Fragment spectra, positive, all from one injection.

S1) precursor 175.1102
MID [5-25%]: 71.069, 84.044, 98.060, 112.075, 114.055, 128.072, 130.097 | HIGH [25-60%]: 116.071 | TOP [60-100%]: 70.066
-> Small ions: 116.071 C5H10NO2+, 114.055 C5H8NO2+. tR 18 s.

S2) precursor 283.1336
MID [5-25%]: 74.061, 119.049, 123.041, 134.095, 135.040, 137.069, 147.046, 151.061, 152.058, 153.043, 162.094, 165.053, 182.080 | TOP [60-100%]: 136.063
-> Not annotated. tR 28 s.

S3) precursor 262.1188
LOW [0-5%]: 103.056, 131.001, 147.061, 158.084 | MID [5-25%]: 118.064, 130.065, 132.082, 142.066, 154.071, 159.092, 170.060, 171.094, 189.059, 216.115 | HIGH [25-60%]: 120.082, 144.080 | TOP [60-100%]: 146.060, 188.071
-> Likely Glycyl-tryptophan, NCC(=O)NC(Cc1c[nH]c2ccccc12)C(=O)O or a close isomer (C13H15N3O3, [M+H]+). Confidence 0.71. tR 99 s.
Possible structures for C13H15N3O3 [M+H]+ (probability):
- Glycyl-tryptophan, NCC(=O)NC(Cc1c[nH]c2ccccc12)C(=O)O 0.71
- none of these 0.29
Annotated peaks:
- 118.064 C8H8N+ (loss of C5H8N2O3)
- 120.082 C8H10N+ (loss of C5H6N2O3)
- 130.065 C9H8N+ (loss of C4H8N2O3)
- 144.080 C10H10N+ (loss of C3H6N2O3)
- 146.060 C9H8NO+ (loss of C4H8N2O2)
- 159.092 C10H11N2+ (loss of C3H5NO3)
- 170.060 C11H8NO+ (loss of C2H8N2O2)
- 188.071 C11H10NO2+ (loss of C2H6N2O)

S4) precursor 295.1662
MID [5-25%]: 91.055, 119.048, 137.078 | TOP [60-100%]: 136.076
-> Likely H-Tyr-Leu-OH, CC(C)CC(NC(=O)C(N)Cc1ccc(O)cc1)C(=O)O or a close isomer (C15H22N2O4, [M+H]+). This scan alone may not settle the call. Confidence 0.76. tR 132 s.
Annotated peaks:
- 91.055 C7H7+
- 136.076 C8H10NO+ (loss of C7H13NO3)

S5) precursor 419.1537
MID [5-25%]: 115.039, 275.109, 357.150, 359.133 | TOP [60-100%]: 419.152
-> Composition C16H28NaO11+; not identified further. This scan alone may not settle the call. tR 147 s.

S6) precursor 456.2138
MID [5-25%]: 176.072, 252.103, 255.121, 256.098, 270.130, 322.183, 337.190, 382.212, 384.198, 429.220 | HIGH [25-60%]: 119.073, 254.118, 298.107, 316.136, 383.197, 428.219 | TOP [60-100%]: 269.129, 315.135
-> [M+H]+ of C24H29N3O6; a weak lead is Renieramide, CC(C)CC1NC(=O)C(N)Cc2ccc(O)c(c2)Oc2ccc(cc2)CC(C(=O)O)NC1=O or something close to it. Likely class: Carboxylic acids and derivatives. Confidence 0.51. tR 199 s.
Possible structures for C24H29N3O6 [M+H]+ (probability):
- Renieramide, CC(C)CC1NC(=O)C(N)Cc2ccc(O)c(c2)Oc2ccc(cc2)CC(C(=O)O)NC1=O 0.35
- CCC(C)C1NC(=O)C(N)Cc2ccc(O)c(c2)Oc2ccc(cc2)CC(C(=O)O)NC1=O (in silico) 0.07
- none of these 0.58
Annotated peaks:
- 119.073 C8H9N+•
- 252.103 C16H14NO2+
- 254.118 C16H16NO2+
- 256.098 C15H14NO3+
- 269.129 C16H17N2O2+ (loss of C8H13NO4)
- 298.107 C17H16NO4+ (loss of C7H14N2O2)
- 315.135 C17H19N2O4+ (loss of C7H11NO2)
- 382.212 C22H28N3O3+ (loss of C2H2O3)
- 383.197 C22H27N2O4+ (loss of C2H3NO2)
- 428.219 C23H30N3O5+ (loss of CO)

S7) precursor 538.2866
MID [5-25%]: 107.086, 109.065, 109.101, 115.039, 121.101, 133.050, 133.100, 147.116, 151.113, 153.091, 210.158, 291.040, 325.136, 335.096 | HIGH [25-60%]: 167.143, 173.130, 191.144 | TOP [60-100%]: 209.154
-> Best ion formula, uncertain: C24H44NO12+. Confidence 0.74. tR 207 s.
Annotated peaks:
- 107.086 C8H11+
- 109.065 C7H9O+
- 109.101 C8H13+
- 115.039 C5H7O3+
- 121.101 C9H13+
- 133.050 C5H9O4+
- 133.100 C10H13+
- 147.116 C11H15+
- 151.113 C10H15O+
- 153.091 C9H13O2+
- 167.143 C11H19O+
- 209.154 C13H21O2+
- 335.096 C13H19O10+

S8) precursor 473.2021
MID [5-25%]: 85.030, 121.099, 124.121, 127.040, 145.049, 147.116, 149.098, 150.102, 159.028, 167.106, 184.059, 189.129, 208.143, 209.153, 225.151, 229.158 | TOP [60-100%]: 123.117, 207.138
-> Composition C22H33O11+; not identified further. This scan alone may not settle the call. Confidence 0.97. tR 217 s.
Annotated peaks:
- 123.117 C9H15+
- 127.040 C6H7O3+
- 145.049 C6H9O4+
- 147.116 C11H15+
- 159.028 C6H7O5+
- 207.138 C13H19O2+
- 229.158 C16H21O+

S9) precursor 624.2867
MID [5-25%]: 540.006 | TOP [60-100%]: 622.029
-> Composition C27H46NO15+; not identified further. This ion alone may not settle the call. Some main peaks are unassigned, so the spectrum may be mixed. tR 221 s.

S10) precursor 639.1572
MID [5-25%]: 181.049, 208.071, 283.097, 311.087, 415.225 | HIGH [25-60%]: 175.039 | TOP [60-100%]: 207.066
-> C28H31O17+; most likely C28H30O17 as [M+H]+. No structure assigned. Confidence 0.78. tR 238 s.
Annotated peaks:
- 175.039 C10H7O3+
- 181.049 C9H9O4+
- 207.066 C11H11O4+
- 283.097 C17H15O4+

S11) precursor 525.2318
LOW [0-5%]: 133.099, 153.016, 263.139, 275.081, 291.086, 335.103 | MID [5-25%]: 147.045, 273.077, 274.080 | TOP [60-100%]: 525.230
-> Composition C24H38NaO11+; not identified further. This ion alone may not settle the call. tR 239 s.

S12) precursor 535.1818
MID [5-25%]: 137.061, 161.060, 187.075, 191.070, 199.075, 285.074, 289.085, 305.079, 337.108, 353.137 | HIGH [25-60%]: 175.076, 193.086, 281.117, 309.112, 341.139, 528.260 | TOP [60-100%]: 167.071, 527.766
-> Best ion formula, uncertain: C26H31O12+. Confidence 0.85. tR 241 s.
Annotated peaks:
- 137.061 C8H9O2+
- 161.060 C10H9O2+
- 167.071 C9H11O3+
- 175.076 C11H11O2+
- 191.070 C11H11O3+
- 193.086 C11H13O3+
- 199.075 C13H11O2+
- 281.117 C18H17O3+
- 309.112 C19H17O4+
- 337.108 C20H17O5+ (loss of C6H14O7)
- 341.139 C20H21O5+ (loss of C6H10O7)

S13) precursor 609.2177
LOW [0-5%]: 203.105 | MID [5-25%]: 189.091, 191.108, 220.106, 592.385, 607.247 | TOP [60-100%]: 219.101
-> Best ion formula, uncertain: C29H37O14+. tR 243 s.

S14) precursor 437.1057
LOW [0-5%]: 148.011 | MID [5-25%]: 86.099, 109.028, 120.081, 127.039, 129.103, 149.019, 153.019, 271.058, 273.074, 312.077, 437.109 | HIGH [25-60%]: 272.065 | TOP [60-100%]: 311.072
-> Composition C18H22NaO11+; not identified further. This scan alone may not settle the call. tR 243 s.

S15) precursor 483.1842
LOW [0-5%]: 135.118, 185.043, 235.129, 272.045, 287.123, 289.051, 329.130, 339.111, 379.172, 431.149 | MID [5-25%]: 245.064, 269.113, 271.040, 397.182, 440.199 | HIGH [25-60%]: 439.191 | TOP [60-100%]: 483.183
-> Best ion formula, uncertain: C21H32NaO11+. This scan alone may not settle the call. tR 265 s.

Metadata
Source given for the study: food metagenome
Mass spectrometer: maXis
Preparation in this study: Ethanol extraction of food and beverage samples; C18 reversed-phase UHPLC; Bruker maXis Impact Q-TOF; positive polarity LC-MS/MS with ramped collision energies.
Extract: ethanol
Material: food and beverage
Method: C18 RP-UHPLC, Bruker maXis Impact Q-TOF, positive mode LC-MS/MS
Title: Global Foodomics dataset 3500
